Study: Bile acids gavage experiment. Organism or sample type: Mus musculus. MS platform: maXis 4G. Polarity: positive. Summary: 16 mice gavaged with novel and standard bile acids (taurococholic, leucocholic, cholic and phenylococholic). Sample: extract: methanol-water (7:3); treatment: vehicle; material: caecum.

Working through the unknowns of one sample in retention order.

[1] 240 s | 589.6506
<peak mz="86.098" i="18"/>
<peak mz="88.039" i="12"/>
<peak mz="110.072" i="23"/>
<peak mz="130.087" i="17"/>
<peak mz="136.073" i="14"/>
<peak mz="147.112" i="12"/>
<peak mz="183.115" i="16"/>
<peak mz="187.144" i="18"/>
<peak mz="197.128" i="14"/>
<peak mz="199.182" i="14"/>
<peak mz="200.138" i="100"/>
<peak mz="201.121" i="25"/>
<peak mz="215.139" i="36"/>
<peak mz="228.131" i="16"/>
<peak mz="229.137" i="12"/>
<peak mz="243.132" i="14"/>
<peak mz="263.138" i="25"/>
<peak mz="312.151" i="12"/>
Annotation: By mass alone: 147.112 C6H15N2O2+, 130.087 C6H12NO2+, 88.039 C3H6NO2+.

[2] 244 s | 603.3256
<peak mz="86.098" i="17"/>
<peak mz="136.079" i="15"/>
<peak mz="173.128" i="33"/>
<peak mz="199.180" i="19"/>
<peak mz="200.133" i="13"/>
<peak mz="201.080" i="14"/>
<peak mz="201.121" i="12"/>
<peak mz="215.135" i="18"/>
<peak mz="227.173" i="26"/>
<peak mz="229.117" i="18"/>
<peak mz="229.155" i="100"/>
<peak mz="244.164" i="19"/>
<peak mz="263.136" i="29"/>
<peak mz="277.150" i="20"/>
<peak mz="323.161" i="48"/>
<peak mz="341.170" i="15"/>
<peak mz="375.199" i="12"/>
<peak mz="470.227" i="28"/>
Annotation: No annotation.

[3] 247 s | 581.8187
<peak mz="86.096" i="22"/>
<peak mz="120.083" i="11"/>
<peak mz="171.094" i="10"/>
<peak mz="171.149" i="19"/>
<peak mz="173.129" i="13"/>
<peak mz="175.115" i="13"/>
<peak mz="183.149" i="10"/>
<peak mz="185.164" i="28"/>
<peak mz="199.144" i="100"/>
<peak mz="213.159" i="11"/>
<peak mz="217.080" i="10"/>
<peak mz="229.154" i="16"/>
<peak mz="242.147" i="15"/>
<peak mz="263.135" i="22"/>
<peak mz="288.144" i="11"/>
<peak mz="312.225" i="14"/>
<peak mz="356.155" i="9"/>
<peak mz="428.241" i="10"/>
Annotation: By mass alone: 86.096 C5H12N+.

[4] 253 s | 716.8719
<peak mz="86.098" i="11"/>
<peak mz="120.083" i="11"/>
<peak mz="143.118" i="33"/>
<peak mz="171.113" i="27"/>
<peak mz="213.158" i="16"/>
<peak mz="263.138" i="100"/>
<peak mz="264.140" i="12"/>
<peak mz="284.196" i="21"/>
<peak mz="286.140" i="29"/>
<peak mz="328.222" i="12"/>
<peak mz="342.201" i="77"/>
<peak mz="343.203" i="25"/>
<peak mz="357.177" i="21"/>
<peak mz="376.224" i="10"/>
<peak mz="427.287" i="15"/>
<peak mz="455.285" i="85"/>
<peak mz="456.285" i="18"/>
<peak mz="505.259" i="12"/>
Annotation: No annotation.

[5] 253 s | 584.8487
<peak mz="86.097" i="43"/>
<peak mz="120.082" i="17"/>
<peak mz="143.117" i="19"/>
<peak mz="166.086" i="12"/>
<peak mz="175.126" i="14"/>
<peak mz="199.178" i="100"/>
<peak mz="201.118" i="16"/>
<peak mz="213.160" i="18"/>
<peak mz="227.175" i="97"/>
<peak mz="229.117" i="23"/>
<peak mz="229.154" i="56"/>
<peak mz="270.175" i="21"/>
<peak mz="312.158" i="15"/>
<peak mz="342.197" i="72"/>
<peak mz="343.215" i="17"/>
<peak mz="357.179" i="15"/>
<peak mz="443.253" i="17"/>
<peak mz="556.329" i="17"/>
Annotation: By mass alone: 120.082 C8H10N+, 86.097 C5H12N+.

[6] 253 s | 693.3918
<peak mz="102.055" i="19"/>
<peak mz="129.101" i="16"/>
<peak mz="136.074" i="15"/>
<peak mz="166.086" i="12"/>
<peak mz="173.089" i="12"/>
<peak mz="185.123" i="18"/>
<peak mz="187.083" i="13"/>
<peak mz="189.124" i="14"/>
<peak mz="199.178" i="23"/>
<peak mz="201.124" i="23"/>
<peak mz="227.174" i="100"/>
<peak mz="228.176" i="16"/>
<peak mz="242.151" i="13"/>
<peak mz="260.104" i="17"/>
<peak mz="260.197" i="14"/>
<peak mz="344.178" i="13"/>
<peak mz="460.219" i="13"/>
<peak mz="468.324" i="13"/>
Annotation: By mass alone: 102.055 C4H8NO2+.

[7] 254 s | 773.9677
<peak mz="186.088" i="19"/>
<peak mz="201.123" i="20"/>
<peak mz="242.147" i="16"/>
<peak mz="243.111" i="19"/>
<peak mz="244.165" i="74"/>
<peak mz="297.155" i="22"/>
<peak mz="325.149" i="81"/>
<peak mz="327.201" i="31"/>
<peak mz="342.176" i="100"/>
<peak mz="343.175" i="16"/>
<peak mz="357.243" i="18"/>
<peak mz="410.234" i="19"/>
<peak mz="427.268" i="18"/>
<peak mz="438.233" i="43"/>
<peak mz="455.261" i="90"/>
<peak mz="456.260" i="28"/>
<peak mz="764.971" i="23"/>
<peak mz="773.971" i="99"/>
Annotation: No confident match or formula.

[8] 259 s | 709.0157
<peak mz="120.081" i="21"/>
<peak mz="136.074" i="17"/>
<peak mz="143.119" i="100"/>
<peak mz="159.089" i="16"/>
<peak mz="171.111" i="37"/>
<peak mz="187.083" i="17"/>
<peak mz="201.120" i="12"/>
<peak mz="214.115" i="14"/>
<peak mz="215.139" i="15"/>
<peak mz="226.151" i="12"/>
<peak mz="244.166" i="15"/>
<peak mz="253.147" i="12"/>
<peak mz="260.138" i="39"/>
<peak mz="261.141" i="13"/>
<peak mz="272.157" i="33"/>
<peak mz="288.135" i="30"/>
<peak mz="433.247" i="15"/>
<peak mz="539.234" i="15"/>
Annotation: By mass alone: 120.081 C8H10N+.

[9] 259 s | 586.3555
<peak mz="102.059" i="9"/>
<peak mz="120.081" i="22"/> "C8H10N+"
<peak mz="136.075" i="14"/> "C6H8N4+•"
<peak mz="155.086" i="12"/> "C12H11+"
<peak mz="183.146" i="31"/>
<peak mz="188.069" i="9"/>
<peak mz="200.143" i="10"/> "C14H18N+"
<peak mz="211.144" i="37"/> "C11H19N2O2+"
<peak mz="215.142" i="18"/> "C13H17N3+•"
<peak mz="217.132" i="20"/>
<peak mz="225.123" i="10"/> "C11H17N2O3+"
<peak mz="229.155" i="100"/> "C11H21N2O3+"
<peak mz="245.126" i="17"/>
<peak mz="297.139" i="16"/> "C21H17N2+"
<peak mz="343.165" i="24"/> "C19H23N2O4+"
<peak mz="358.214" i="12"/> "C20H28N3O3+"
<peak mz="376.228" i="14"/> "C25H30NO2+"
<peak mz="586.357" i="11"/> "precursor"
Annotation: Tentative composition C31H48N5O6+. (p = 0.52)

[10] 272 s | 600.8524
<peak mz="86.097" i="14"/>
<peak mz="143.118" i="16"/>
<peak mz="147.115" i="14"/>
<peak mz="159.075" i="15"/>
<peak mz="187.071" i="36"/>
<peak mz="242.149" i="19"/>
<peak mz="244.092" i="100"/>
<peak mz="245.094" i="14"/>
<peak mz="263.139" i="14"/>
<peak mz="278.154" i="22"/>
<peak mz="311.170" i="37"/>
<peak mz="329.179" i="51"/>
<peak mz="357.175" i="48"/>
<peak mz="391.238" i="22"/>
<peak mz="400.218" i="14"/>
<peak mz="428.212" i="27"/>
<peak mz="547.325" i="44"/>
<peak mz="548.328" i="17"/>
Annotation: By mass alone: 86.097 C5H12N+.

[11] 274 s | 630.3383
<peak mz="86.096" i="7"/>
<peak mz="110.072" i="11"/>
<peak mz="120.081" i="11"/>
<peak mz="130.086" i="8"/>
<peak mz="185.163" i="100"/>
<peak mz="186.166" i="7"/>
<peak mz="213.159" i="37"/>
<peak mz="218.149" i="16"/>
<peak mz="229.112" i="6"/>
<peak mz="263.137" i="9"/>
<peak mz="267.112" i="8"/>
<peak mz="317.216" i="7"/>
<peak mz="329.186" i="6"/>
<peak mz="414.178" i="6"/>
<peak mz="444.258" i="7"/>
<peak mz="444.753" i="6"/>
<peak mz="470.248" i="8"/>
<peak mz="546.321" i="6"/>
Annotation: By mass alone: 120.081 C8H10N+, 86.096 C5H12N+.

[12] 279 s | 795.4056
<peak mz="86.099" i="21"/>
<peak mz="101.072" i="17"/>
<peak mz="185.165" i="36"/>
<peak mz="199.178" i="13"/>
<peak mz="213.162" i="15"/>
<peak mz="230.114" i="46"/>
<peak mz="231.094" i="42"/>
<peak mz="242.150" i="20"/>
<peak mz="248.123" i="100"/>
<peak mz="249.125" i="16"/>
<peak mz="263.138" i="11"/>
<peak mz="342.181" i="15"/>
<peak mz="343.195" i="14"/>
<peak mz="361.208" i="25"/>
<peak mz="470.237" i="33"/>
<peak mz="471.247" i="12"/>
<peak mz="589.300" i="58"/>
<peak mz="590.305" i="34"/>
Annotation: By mass alone: 101.072 C4H9N2O+.

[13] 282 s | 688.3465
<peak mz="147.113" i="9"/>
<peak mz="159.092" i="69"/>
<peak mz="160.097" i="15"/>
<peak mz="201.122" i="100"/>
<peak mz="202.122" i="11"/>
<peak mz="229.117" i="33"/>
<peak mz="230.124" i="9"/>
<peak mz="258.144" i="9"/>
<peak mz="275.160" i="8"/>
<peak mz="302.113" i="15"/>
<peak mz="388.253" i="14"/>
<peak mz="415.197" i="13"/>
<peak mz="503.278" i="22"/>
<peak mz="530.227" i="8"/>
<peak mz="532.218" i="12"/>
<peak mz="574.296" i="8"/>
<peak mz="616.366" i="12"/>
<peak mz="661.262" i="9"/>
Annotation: By mass alone: 159.092 C10H11N2+, 147.113 C6H15N2O2+.

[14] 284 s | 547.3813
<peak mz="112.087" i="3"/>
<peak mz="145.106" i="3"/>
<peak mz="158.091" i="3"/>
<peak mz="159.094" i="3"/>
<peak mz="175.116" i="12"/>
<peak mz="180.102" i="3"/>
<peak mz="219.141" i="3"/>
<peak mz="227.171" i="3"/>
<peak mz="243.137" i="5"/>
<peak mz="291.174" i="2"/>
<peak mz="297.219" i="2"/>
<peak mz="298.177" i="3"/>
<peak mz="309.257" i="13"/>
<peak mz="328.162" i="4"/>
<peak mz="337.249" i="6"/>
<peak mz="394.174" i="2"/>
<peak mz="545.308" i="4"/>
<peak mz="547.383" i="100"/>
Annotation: Tentative composition C30H51N4O5+.

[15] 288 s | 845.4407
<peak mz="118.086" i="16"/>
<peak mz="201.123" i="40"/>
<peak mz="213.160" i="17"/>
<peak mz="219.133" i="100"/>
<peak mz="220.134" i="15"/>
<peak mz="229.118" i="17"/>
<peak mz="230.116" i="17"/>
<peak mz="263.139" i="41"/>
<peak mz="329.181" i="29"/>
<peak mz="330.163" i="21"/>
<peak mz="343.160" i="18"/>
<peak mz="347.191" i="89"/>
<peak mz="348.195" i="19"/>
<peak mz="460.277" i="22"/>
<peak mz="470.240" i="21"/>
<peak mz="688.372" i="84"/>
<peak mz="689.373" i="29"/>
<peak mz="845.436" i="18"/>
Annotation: By mass alone: 118.086 C5H12NO2+.

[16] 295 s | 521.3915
<peak mz="107.087" i="10"/> "C8H11+"
<peak mz="129.103" i="38"/> "C6H13N2O+"
<peak mz="130.086" i="35"/> "C6H12NO2+"
<peak mz="147.116" i="46"/>
<peak mz="148.118" i="9"/>
<peak mz="159.118" i="10"/> "C12H15+"
<peak mz="203.141" i="9"/> "C9H19N2O3+"
<peak mz="215.180" i="12"/> "C16H23+"
<peak mz="229.158" i="12"/> "C16H21O+"
<peak mz="255.176" i="9"/> "C18H23O+"
<peak mz="321.255" i="16"/> "C19H33N2O2+"
<peak mz="339.267" i="26"/> "C19H35N2O3+"
<peak mz="340.265" i="10"/>
<peak mz="485.367" i="100"/>
<peak mz="486.380" i="29"/> "C30H50N2O3+•"
<peak mz="503.385" i="85"/> "C30H51N2O4+"
<peak mz="504.385" i="33"/>
<peak mz="521.395" i="80"/> "precursor"
Annotation: The ion is C30H53N2O5+. Likely class: Steroids and steroid derivatives. (p = 1.00)

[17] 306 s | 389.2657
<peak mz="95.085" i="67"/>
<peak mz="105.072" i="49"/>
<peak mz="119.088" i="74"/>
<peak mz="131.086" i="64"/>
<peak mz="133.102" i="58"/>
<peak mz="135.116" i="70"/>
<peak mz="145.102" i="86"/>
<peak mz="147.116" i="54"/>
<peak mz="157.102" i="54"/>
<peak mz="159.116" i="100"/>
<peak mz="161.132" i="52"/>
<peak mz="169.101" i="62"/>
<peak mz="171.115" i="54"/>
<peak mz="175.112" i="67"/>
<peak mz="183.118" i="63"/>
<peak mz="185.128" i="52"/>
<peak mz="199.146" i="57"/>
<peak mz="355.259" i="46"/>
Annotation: The ion is C24H37O4+. A better scan would help confirm this.

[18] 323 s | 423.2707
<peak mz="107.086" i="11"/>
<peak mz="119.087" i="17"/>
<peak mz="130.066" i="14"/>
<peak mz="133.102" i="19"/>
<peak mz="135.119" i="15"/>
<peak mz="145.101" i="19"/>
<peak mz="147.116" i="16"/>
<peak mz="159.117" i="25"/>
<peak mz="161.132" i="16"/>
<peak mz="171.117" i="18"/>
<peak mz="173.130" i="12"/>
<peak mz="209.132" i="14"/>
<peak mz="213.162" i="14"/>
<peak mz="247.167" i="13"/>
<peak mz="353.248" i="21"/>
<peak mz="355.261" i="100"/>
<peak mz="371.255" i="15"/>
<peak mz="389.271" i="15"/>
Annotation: Tentative composition C24H39O6+. A better scan would help confirm this.

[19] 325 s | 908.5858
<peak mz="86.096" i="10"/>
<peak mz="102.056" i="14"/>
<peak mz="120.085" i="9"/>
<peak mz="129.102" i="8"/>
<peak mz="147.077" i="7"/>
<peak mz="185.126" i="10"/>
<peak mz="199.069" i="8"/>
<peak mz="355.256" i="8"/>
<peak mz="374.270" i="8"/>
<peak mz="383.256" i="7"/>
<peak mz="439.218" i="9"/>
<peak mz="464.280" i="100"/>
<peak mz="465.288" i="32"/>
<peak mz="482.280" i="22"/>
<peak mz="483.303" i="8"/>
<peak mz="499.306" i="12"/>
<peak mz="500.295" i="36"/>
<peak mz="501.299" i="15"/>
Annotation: By mass alone: 147.077 C5H11N2O3+, 86.096 C5H12N+.

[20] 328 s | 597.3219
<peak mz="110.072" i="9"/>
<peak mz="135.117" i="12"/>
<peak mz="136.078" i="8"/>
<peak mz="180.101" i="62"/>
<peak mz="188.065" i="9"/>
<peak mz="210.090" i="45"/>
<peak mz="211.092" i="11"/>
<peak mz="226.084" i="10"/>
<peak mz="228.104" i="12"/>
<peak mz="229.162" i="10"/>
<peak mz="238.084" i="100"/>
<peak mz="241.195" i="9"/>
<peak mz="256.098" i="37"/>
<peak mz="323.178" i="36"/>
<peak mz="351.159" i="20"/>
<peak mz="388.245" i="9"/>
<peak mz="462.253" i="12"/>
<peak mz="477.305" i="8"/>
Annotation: By mass alone: 135.117 C10H15+.

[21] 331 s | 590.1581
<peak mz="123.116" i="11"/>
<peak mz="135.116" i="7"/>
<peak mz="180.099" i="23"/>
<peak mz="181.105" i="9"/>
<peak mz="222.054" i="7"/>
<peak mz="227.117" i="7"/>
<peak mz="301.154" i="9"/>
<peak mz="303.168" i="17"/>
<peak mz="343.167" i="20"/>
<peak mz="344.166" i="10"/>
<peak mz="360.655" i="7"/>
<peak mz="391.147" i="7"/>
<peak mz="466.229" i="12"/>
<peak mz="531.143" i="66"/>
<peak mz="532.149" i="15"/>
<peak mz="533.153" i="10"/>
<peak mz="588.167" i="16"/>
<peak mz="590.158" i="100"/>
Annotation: By mass alone: 123.116 C9H15+.

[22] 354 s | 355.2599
<peak mz="93.071" i="17"/> "C7H9+"
<peak mz="105.071" i="16"/>
<peak mz="133.102" i="33"/> "C10H13+"
<peak mz="145.101" i="100"/> "C11H13+"
<peak mz="146.108" i="19"/> "C11H14+•"
<peak mz="147.114" i="25"/>
<peak mz="149.133" i="48"/> "C11H17+"
<peak mz="159.116" i="17"/>
<peak mz="161.135" i="18"/>
<peak mz="173.134" i="15"/>
<peak mz="185.130" i="30"/>
<peak mz="187.149" i="16"/> "C14H19+"
<peak mz="199.147" i="26"/> "C15H19+"
<peak mz="213.162" i="23"/>
<peak mz="215.182" i="24"/>
<peak mz="227.176" i="18"/>
<peak mz="309.258" i="62"/> "C23H33+"
<peak mz="310.260" i="23"/>
Annotation: [M+H-2H2O]+ of C24H38O4; best candidate, uncertain: 12-Ketolithocholic acid, CC(CCC(=O)O)C1CCC2C3CCC4CC(O)CCC4(C)C3CC(=O)C12C. Likely class: Steroids and steroid derivatives. (p = 0.68).
Structure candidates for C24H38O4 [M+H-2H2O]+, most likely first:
  12-Ketolithocholic acid, CC(CCC(=O)O)C1CCC2C3CCC4CC(O)CCC4(C)C3CC(=O)C12C 68%
  not listed 32%

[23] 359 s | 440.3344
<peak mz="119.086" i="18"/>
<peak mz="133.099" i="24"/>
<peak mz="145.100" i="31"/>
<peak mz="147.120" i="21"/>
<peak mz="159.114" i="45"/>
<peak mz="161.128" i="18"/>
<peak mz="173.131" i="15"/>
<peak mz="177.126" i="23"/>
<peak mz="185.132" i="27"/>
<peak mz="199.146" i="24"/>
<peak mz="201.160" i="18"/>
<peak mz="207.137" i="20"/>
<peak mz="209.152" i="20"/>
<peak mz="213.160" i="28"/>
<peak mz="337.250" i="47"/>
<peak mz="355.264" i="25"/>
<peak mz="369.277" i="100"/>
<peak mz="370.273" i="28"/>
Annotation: The ion is C25H46NO5+.

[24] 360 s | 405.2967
<peak mz="105.069" i="49"/>
<peak mz="119.085" i="32"/> "C9H11+"
<peak mz="131.085" i="28"/> "C10H11+"
<peak mz="133.103" i="50"/>
<peak mz="145.102" i="34"/> "C11H13+"
<peak mz="147.117" i="75"/> "C11H15+"
<peak mz="157.100" i="22"/>
<peak mz="159.116" i="100"/> "C12H15+"
<peak mz="161.132" i="32"/> "C12H17+"
<peak mz="173.133" i="34"/> "C13H17+"
<peak mz="175.149" i="21"/> "C13H19+"
<peak mz="177.128" i="33"/> "C12H17O+"
<peak mz="185.132" i="31"/> "C14H17+"
<peak mz="199.148" i="46"/> "C15H19+"
<peak mz="213.164" i="35"/> "C16H21+"
<peak mz="325.249" i="52"/>
<peak mz="353.246" i="29"/>
<peak mz="355.259" i="40"/>
Annotation: [M+H]+ of C25H40O4; best candidate, uncertain: methyl (3alpha)-3-hydroxy-12-oxocholan-24-oate, COC(=O)CCC(C)C1CCC2C3CCC4CC(O)CCC4(C)C3CC(=O)C12C. Likely class: Steroids and steroid derivatives. A better scan would help confirm this. (p = 0.56).
Structure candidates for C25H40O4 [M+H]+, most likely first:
  methyl (3alpha)-3-hydroxy-12-oxocholan-24-oate, COC(=O)CCC(C)C1CCC2C3CCC4CC(O)CCC4(C)C3CC(=O)C12C 56%
  7b-Hydroxy-3-oxo-5b-cholan-24-oate, COC(=O)CCC(C)C1CCC2C3C(O)CC4CC(=O)CCC4(C)C3CCC12C 7%
  COC(=O)CCC(C)C1CCC2C3CCC4CCCCC4(C)C3C(O)C(=O)C12C 7%
  COC1CCC2(C)C(CCC3C2CC(=O)C2(C)C(C(C)CCC(=O)O)CCC32)C1 3%
  not listed 27%

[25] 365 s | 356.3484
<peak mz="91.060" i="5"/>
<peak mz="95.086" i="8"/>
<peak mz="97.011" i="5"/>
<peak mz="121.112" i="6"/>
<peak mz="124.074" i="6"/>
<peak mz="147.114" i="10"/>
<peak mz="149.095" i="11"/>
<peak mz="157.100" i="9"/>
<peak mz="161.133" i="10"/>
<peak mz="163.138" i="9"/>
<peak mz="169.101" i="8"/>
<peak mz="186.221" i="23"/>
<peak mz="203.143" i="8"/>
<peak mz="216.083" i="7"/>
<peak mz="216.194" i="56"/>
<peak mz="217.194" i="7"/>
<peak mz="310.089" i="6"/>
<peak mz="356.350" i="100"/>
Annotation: By mass alone: 95.086 C7H11+.
